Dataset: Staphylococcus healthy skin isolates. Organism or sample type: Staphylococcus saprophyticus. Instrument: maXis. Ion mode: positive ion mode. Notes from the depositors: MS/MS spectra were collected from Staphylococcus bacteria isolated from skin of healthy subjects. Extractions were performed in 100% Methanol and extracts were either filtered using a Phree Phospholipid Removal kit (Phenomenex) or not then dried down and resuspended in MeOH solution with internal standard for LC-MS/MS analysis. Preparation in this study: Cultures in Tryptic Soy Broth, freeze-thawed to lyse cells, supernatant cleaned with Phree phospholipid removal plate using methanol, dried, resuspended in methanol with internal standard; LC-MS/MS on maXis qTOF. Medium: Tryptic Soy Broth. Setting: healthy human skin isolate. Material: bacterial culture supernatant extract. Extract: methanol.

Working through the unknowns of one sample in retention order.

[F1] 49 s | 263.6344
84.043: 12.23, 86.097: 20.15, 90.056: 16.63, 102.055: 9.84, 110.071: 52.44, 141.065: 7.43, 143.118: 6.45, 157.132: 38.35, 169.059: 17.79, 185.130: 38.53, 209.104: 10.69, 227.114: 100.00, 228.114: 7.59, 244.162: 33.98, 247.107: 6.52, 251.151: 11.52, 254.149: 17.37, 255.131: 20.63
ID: No formula scored well. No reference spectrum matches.

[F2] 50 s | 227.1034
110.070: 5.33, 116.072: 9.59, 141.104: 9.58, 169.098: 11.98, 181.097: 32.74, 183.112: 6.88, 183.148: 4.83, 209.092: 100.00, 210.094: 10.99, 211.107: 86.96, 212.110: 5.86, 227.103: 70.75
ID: Ion formula probably C10H15N2O4+. Confidence 0.66.
Possible structures for C10H14N2O4 [M+H]+ (probability): 0.35 Cyclo(Pro-Glu), O=C(O)CCC1NC(=O)C2CCCN2C1=O | 0.65 not listed
Assigned peaks: 116.072: C5H10NO2+ loss of C5H5NO2 | 141.104: C7H13N2O+ loss of C3H2O3 | 169.098: C8H13N2O2+ loss of C2H2O2 | 181.097: C9H13N2O2+ loss of CH2O2 | 183.112: C9H15N2O2+ loss of CO2 | 209.092: C10H13N2O3+ loss of H2O | 227.103: precursor

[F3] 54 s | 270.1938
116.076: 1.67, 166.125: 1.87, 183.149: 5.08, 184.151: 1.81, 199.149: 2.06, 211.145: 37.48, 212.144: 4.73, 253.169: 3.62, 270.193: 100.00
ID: Ion formula probably C12H24N5O2+. This scan alone may not settle the call. Confidence 0.72.
Possible structures for C12H23N5O2 [M+H]+ (probability): 0.24 cyclo(L-Leu-Arg), CC(C)CC1NC(=O)C(CCCNC(=N)N)NC1=O | 0.03 CCC(C)C1NC(=O)C(CCCNC(=N)N)NC1=O (in silico) | 0.73 not listed
Assigned peaks: 183.149: C10H19N2O+ loss of C2H5N3O | 211.145: C11H19N2O2+ loss of CH5N3 | 270.193: precursor

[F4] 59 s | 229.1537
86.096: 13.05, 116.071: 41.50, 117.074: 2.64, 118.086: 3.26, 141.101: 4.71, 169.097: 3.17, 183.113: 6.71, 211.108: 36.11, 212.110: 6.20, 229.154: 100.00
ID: Ion formula probably C11H21N2O3+. Likely class: Carboxylic acids and derivatives. Possibly formed in the source. Confidence 0.69.
Assigned peaks: 86.096: C5H12N+ loss of C6H9NO3 | 116.071: C5H10NO2+ loss of C6H11NO | 118.086: C5H12NO2+ loss of C6H9NO | 141.101: C7H13N2O+ loss of C4H8O2 | 169.097: C8H13N2O2+ loss of C3H8O | 183.113: C9H15N2O2+ loss of C2H6O | 229.154: precursor

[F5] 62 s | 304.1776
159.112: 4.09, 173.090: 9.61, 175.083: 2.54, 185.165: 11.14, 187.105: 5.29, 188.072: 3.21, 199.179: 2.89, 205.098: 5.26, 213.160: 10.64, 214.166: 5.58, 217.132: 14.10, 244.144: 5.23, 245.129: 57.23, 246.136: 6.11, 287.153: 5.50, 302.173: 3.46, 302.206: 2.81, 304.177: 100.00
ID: C15H22N5O2+; most likely C15H21N5O2 as [M+H]+. No structure assigned. Confidence 0.75.
Possible structures for C15H21N5O2 [M+H]+ (probability): 0.43 N=C(N)NCCCC1NC(=O)C(Cc2ccccc2)NC1=O | 0.57 not listed
Assigned peaks: 159.112: C7H15N2O2+ loss of C8H7N3 | 188.072: C11H10NO2+ loss of C4H12N4 | 205.098: C11H13N2O2+ loss of C4H9N3 | 244.144: C14H18N3O+ loss of CH4N2O | 245.129: C14H17N2O2+ loss of CH5N3 | 246.136: C12H16N5O+ loss of C3H6O | 287.153: C15H19N4O2+ loss of NH3 | 304.177: precursor

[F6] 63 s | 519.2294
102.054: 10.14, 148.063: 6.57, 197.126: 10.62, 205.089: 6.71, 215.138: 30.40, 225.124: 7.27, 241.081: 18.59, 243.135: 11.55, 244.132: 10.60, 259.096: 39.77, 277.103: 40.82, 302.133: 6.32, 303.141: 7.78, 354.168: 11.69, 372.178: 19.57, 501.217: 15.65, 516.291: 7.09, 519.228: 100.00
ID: C21H35N4O11+; most likely C21H34N4O11 as [M+H]+. No structure assigned. Likely class: Polypeptides. This scan alone may not settle the call. Confidence 0.91.
Assigned peaks: 102.054: C4H8NO2+ | 215.138: C10H19N2O3+ | 225.124: C11H17N2O3+ | 241.081: C10H13N2O5+ | 243.135: C11H19N2O4+ | 277.103: C10H17N2O7+ | 302.133: C12H20N3O6+ | 372.178: C16H26N3O7+ loss of C5H9NO4 | 501.217: C21H33N4O10+ loss of H2O | 519.228: precursor

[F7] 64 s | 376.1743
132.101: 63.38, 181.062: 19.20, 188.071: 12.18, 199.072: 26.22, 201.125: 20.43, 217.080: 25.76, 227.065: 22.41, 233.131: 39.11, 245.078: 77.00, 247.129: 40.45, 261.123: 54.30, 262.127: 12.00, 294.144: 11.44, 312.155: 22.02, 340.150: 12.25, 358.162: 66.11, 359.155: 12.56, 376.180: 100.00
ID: Precursor loses H2O to 358.162. No formula scored well. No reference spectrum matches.

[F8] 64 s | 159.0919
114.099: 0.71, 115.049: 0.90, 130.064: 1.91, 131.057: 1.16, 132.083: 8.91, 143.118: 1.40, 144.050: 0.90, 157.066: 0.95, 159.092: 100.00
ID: Composition C10H11N2+; not identified further. This scan alone may not settle the call.

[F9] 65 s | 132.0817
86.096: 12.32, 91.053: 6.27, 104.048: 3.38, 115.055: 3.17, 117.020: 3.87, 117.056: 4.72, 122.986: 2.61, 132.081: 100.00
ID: Ion formula probably C9H10N+. This scan alone may not settle the call.

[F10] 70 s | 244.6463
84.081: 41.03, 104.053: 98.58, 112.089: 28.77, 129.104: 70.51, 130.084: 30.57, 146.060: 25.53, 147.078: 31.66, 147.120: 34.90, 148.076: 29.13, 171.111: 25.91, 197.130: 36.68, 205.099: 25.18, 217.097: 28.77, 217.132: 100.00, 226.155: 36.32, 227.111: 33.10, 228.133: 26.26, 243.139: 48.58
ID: No formula scored well. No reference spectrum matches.

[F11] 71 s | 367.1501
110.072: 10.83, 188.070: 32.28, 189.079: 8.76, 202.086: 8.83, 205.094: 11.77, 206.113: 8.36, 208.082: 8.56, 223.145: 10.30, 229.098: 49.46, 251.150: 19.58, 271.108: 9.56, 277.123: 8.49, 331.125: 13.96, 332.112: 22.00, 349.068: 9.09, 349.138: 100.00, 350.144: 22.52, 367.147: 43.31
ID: C17H23N2O7+; most likely C17H22N2O7 as [M+H]+. No structure assigned. This scan alone may not settle the call. Confidence 0.92.
Assigned peaks: 188.070: C11H10NO2+ loss of C6H13NO5 | 202.086: C12H12NO2+ loss of C5H11NO5 | 208.082: C7H14NO6+ loss of C10H9NO | 223.145: C12H19N2O2+ loss of C5H4O5 | 229.098: C13H13N2O2+ loss of C4H10O5 | 271.108: C15H15N2O3+ loss of C2H8O4 | 331.125: C17H19N2O5+ loss of 2 H2O | 332.112: C17H18NO6+ loss of H2O + NH3 | 349.138: C17H21N2O6+ loss of H2O | 367.147: precursor

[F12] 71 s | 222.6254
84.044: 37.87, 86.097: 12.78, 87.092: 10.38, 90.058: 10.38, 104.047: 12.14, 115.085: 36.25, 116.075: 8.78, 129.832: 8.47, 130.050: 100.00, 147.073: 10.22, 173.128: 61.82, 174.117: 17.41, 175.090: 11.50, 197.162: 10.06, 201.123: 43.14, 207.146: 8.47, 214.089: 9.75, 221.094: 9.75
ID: No formula scored well. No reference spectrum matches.

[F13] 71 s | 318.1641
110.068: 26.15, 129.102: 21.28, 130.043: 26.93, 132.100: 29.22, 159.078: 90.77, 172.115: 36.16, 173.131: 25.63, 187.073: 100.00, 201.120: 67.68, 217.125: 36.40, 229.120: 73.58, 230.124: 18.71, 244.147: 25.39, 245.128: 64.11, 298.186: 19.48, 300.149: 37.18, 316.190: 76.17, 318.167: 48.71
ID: Ion formula probably C13H24N3O6+. This scan alone may not settle the call. Confidence 0.76.
Possible structures for C13H23N3O6 [M+H]+ (probability): 0.12 Glu-Gly-Ile, CCC(C)C(NC(=O)CNC(=O)C(N)CCC(=O)O)C(=O)O | 0.04 Glu-Gly-Leu, CC(C)CC(NC(=O)CNC(=O)C(N)CCC(=O)O)C(=O)O | 0.84 not listed
Assigned peaks: 129.102: C6H13N2O+ loss of C7H11NO5 | 132.100: C6H14NO2+ loss of C7H10N2O4 | 159.078: C6H11N2O3+ loss of C7H13NO3 | 187.073: C7H11N2O4+ loss of C6H13NO2 | 229.120: C10H17N2O4+ loss of C3H7NO2 | 318.167: precursor

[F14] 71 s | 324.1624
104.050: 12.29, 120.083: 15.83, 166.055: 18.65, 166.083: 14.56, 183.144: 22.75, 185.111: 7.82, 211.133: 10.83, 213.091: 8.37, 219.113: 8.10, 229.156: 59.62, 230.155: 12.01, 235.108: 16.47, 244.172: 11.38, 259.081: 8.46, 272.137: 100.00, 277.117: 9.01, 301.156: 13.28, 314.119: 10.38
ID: Precursor loses C2H8NO4P to 183.144. No formula scored well. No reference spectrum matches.

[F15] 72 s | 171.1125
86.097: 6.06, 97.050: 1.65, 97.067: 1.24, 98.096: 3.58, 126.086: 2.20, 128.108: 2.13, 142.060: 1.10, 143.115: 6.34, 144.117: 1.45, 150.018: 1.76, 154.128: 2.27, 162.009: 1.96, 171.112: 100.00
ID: Composition C8H15N2O2+; not identified further. This scan alone may not settle the call.
